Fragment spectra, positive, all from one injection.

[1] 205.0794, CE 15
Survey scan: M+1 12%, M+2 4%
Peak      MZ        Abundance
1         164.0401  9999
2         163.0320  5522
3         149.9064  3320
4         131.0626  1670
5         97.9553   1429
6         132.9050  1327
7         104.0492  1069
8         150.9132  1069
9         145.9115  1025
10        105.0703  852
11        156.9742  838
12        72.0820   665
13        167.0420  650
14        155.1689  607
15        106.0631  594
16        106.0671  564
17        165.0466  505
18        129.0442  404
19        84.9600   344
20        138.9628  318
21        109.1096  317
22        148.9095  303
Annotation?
Ion C11H13N2S+, likely [M+H]+ of C11H12N2S; structure open. A better scan would help confirm this. Estimated probability 0.92. It comes off at 3.7 min.
Chance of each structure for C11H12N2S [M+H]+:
- 6-methyl-2-prop-2-enylsulfanyl-1H-benzimidazole, C=CCSc1nc2ccc(C)cc2[nH]1 (34%)
- 4-methyl-2-prop-2-enylsulfanyl-1H-benzimidazole, C=CCSc1nc2c(C)cccc2[nH]1 (4%)
- other (62%)

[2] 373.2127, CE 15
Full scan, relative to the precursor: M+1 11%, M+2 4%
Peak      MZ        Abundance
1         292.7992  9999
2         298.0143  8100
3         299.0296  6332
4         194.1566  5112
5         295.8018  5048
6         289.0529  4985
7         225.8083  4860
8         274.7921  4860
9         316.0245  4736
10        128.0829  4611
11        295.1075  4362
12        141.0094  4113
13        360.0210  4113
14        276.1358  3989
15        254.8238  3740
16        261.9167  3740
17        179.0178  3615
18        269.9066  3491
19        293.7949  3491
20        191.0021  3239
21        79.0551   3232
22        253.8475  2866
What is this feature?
Unknown. It comes off at 4.2 min.

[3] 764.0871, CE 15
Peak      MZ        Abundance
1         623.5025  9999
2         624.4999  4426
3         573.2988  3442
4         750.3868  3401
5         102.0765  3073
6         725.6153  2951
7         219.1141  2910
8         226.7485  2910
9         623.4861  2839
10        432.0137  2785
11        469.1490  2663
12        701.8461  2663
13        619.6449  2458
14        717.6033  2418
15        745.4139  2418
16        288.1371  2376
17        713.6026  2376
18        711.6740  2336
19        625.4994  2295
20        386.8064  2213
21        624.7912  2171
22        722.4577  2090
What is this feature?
Not annotated. The spectrum may be mixed. It comes off at 6.0 min.

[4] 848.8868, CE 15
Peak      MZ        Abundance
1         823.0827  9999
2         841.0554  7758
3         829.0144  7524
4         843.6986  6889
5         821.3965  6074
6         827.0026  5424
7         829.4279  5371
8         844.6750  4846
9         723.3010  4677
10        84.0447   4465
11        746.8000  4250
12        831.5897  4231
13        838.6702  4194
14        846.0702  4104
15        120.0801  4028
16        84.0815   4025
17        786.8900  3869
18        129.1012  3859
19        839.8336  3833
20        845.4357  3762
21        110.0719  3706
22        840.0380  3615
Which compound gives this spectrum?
Not annotated. The spectrum may be mixed. It comes off at 6.3 min.

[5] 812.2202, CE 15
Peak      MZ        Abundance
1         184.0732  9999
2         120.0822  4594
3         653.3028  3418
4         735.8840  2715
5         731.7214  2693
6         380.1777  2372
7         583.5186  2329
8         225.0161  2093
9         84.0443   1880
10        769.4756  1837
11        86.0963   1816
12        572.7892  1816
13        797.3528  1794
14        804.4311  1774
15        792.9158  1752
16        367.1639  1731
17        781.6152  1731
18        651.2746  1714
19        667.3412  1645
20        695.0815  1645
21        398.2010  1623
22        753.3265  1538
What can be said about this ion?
No confident match or formula. The spectrum may be mixed. It comes off at 6.4 min.

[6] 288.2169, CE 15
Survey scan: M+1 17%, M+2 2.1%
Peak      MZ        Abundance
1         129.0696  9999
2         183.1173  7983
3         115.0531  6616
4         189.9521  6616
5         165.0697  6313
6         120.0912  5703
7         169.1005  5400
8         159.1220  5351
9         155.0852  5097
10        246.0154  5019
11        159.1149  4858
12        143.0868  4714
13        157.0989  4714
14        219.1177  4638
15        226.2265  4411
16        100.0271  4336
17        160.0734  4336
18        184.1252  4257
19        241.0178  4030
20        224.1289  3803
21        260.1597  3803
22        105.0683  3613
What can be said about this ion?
Unknown. It comes off at 6.5 min.

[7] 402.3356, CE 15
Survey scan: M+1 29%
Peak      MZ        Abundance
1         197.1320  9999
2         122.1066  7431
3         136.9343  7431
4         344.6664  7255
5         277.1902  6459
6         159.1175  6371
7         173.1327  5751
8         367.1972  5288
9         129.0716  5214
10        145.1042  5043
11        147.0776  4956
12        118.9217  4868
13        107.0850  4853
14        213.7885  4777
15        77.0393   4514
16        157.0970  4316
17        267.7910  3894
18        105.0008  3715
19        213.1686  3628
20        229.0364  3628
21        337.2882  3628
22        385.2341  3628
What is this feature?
Assigned ions: 197.1320 C15H17+, 159.1175 C12H15+. Best ion formula, uncertain: C26H44NO2+. Some main peaks are unassigned, so the spectrum may be mixed. It comes off at 7.0 min.

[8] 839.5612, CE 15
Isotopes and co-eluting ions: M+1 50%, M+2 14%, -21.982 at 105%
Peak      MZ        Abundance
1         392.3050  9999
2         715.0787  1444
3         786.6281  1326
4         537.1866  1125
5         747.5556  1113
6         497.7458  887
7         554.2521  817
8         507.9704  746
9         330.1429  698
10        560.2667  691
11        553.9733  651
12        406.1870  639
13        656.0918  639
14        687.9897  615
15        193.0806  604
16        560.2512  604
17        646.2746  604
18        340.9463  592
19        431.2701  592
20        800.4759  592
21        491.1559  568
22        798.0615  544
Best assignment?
Best ion formula, uncertain: C48H80NaO10+. Estimated probability 0.54. It comes off at 7.6 min.

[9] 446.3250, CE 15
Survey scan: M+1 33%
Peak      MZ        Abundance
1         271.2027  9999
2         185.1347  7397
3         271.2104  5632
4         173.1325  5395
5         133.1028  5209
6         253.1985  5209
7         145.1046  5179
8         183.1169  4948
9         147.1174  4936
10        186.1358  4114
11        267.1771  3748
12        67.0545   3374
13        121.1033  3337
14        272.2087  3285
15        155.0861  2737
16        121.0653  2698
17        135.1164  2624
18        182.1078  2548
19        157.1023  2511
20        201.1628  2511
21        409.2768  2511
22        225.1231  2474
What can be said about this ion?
Best ion formula, uncertain: C27H44NO4+. It comes off at 8.0 min.

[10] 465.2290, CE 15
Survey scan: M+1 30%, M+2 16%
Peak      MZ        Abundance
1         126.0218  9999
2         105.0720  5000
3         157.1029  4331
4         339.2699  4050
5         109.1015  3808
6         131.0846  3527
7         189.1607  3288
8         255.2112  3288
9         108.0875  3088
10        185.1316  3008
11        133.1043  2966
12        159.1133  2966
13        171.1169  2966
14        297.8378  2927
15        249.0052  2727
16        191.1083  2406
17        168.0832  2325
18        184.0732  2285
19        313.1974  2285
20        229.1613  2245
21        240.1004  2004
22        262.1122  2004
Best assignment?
Unknown. It comes off at 8.0 min.

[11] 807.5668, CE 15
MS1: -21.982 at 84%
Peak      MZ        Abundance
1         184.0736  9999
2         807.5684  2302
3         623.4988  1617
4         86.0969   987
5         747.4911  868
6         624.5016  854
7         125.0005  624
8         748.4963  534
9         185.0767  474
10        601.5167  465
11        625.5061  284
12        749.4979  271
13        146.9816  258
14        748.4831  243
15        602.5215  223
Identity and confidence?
Probably PC 38:6, C46H80NO8P, as [M+H]+. What was isolated is the M+1 isotope of that ion. Estimated probability 0.79. It comes off at 9.9 min.

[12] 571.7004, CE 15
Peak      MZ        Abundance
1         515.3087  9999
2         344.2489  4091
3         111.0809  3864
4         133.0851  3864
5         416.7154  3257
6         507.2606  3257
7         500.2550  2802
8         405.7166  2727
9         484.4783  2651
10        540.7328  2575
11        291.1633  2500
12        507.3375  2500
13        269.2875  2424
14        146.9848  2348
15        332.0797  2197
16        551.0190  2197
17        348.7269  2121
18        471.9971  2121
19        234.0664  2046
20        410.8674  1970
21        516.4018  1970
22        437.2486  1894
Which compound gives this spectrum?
Not annotated. The spectrum may be mixed. It comes off at 10.4 min.

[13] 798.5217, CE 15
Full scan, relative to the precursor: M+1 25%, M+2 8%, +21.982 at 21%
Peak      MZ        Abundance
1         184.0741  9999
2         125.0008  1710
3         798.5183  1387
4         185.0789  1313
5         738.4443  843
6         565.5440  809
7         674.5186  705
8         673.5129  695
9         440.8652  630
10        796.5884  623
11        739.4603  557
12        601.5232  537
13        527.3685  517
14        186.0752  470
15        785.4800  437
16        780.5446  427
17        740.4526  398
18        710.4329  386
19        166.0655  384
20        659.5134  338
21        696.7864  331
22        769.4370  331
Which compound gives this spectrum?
Best ion formula, uncertain: C43H77NO10P+. A better scan would help confirm this. Estimated probability 0.70. It comes off at 10.7 min.

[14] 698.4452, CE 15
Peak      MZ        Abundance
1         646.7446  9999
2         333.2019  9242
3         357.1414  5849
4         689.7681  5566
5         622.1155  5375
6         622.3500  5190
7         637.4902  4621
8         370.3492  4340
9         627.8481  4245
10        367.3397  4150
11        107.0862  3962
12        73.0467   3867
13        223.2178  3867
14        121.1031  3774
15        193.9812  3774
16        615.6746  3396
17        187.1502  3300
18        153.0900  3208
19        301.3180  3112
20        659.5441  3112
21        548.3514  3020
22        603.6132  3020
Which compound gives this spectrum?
Not annotated. The spectrum may be mixed. It comes off at 11.0 min.

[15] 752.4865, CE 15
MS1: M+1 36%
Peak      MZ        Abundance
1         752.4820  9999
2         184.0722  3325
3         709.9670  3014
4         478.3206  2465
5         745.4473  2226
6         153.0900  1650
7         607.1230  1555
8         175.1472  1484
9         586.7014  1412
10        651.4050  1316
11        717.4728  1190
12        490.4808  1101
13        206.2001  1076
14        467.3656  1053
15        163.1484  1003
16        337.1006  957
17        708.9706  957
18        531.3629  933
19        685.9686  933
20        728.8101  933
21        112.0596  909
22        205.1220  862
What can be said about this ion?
Unknown. It comes off at 11.2 min.

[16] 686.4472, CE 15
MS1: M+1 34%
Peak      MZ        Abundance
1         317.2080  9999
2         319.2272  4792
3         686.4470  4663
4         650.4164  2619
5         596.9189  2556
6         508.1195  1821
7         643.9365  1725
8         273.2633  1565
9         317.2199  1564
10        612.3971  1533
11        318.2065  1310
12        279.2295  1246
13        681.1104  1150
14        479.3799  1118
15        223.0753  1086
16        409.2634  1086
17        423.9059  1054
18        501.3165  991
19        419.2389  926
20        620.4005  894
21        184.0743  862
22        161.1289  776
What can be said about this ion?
Unknown. It comes off at 11.3 min.

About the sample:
Instrument: Waters SYNAPT G2-S
